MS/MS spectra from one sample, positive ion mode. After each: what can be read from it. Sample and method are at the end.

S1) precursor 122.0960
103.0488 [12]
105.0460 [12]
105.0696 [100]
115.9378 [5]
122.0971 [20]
Tentative composition C8H12N+. This scan alone may not settle the call. Observed at 297 s.
Assigned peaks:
105.0696 C8H9+ loss of NH3
122.0971 C8H12N+ precursor

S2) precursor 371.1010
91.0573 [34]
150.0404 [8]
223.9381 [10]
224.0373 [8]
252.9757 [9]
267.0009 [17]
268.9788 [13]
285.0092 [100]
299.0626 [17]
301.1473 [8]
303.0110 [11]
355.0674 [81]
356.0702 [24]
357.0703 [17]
Tentative composition C20H14F3N2O2+. This ion alone may not settle the call. Some main peaks are unassigned, so the spectrum may be mixed. Observed at 305 s.

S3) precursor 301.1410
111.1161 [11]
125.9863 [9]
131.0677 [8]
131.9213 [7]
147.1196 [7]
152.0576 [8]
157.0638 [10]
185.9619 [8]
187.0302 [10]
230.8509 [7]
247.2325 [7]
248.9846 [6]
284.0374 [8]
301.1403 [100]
Tentative composition C16H22NaO4+. This scan alone may not settle the call. Observed at 311 s.

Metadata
Instrument: maXis
Run type: blank
Method: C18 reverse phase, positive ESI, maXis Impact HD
Data set: HMP cultures full set
